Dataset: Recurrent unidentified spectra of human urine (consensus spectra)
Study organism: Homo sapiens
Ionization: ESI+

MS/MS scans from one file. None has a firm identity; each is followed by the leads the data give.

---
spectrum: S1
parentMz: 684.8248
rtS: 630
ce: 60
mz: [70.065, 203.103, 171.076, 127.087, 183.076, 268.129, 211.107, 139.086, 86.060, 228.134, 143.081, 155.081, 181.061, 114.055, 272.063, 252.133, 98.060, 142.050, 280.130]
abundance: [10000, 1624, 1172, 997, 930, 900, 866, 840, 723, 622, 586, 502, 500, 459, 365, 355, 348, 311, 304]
Low-mass fragments fit 171.076 C7H11N2O3+, 155.081 C7H11N2O2+, 143.081 C6H11N2O2+, 127.087 C6H11N2O+, 86.060 C4H8NO+, 70.065 C4H8N+. Commonly read as 70.065 (proline immonium), though other structures fit.

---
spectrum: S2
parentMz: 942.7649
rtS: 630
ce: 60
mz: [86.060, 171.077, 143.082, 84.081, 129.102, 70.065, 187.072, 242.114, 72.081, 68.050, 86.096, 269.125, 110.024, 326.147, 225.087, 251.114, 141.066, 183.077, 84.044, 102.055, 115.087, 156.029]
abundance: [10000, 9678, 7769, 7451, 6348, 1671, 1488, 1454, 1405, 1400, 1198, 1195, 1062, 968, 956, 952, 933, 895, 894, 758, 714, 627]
Low-mass fragments fit 171.077 C7H11N2O3+, 156.029 C6H6NO4+, 143.082 C6H11N2O2+, 141.066 C6H9N2O2+, 129.102 C6H13N2O+, 115.087 C5H11N2O+, 110.024 C5H4NO2+, 102.055 C4H8NO2+, 86.096 C5H12N+, 86.060 C4H8NO+, 84.081 C5H10N+, 84.044 C4H6NO+, 72.081 C4H10N+, 70.065 C4H8N+, 68.050 C4H6N+. Commonly read as 84.081 (lysine or pipecolate immonium), 70.065 (proline immonium), though other structures fit.

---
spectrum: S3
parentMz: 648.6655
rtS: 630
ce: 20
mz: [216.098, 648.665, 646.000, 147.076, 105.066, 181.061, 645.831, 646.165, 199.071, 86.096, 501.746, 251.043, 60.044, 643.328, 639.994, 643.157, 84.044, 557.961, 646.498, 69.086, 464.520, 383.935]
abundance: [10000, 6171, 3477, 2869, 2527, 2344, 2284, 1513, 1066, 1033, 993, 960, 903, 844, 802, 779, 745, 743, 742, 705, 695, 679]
Low-mass fragments fit 147.076 C5H11N2O3+, 105.066 C3H9N2O2+, 86.096 C5H12N+, 84.044 C4H6NO+, 60.044 C2H6NO+.

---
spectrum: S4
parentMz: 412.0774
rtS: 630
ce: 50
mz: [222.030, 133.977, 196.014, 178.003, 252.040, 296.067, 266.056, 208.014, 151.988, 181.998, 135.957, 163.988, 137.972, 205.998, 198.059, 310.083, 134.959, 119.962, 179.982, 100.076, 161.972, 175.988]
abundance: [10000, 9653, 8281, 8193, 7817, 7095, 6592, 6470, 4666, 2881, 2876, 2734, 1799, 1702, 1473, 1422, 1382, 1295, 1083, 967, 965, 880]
Low-mass fragments fit 100.076 C5H10NO+.

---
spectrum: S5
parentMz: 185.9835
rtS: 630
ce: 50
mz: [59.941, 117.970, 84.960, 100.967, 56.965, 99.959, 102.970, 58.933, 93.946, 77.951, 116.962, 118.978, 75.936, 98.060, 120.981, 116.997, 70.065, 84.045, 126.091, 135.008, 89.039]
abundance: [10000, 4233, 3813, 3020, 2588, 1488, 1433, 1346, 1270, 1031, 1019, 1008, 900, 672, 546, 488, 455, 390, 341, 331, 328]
Likely inorganic or metal-containing ion. Estimated probability 0.80.

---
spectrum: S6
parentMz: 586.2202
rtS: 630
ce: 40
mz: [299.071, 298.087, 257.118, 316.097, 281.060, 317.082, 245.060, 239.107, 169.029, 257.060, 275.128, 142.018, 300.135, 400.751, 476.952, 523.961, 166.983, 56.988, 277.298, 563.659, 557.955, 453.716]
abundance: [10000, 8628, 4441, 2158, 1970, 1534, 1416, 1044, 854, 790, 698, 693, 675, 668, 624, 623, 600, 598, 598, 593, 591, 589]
Ranked ion formulas (unconfirmed): C30H37NO9P+ (81% of fragment height).

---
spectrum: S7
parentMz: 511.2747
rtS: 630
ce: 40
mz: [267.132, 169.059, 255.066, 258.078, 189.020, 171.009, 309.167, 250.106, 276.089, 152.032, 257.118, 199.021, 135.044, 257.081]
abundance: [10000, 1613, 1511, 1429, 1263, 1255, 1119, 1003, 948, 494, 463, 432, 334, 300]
Ion formula C22H40N4NaO8+; adduct and structure open. A better scan would help confirm this. Estimated probability 0.96.
Assigned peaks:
309.167: C12H25N2O7+
267.132: C11H20N2NaO4+
257.118: C16H17O3+
255.066: C15H11O4+
250.106: C11H17NNaO4+
199.021: C6H8NaO6+
169.059: C5H10N2NaO3+
152.032: C5H7NNaO3+

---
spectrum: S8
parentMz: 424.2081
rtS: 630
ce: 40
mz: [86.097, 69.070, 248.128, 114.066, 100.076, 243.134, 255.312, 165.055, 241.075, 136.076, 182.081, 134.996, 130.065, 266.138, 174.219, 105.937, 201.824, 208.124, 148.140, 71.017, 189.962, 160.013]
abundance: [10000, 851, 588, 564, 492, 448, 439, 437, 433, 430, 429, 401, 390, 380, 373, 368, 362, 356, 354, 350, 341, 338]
Best ion formula, uncertain: C20H30N3O7+. Estimated probability 0.74.
Chance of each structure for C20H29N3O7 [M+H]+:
Leu-Glu-Tyr, CC(C)CC(N)C(=O)NC(CCC(=O)O)C(=O)NC(Cc1ccc(O)cc1)C(=O)O (0.11)
Ile-Glu-Tyr, CCC(C)C(N)C(=O)NC(CCC(=O)O)C(=O)NC(Cc1ccc(O)cc1)C(=O)O (0.08)
CCCCC(N)C(=O)NC(Cc1ccc(O)cc1)C(=O)NC(CCC(=O)O)C(=O)O (0.04)
none of these (0.77)
Assigned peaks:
248.128: C14H18NO3+
243.134: C11H19N2O4+
182.081: C9H12NO3+
165.055: C9H9O3+
136.076: C8H10NO+
114.066: C4H8N3O+
100.076: C5H10NO+
86.097: C5H12N+
69.070: C5H9+
